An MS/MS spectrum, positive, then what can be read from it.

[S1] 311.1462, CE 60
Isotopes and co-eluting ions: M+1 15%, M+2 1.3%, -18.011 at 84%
++++ (> 50 %)	123.0419 [C5H8NaO2+] 237.1096 [C11H18NaO4+ loss of C3H6O2] 311.1474 [C14H24NaO6+ precursor]
+++ (15–50 %)	137.0581 [C6H10NaO2+] 253.1413 [C12H22NaO4+ loss of C2H2O2] 123.0806 [C8H11O+] 197.0780 [C8H14NaO4+] 84.9597 95.0855 [C7H11+]
++ (4–15 %)	251.1256 [C12H20NaO4+ loss of C2H4O2] 91.0543 [C7H7+] 97.0651 [C6H9O+] 223.1311 [C11H20NaO3+ loss of C3H4O3] 79.0544 [C6H7+] 99.0441 [C5H7O2+] 67.0543 [C5H7+] 81.0699 [C6H9+] 95.9130 85.0773
Result: C14H24NaO6+; most likely C14H24O6 as [M+Na]+. No structure assigned. Confidence 0.75. Observed at 6.4 min.

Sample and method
Sample origin: Cormus domestica
Mass spectrometer: Thermo Q Exactive Orbitrap
Time: T3 (ripening stage 3)
Extract: ethanol:water 4:1
Method: positive mode, data-dependent top5 MS2
Material: fruit
Run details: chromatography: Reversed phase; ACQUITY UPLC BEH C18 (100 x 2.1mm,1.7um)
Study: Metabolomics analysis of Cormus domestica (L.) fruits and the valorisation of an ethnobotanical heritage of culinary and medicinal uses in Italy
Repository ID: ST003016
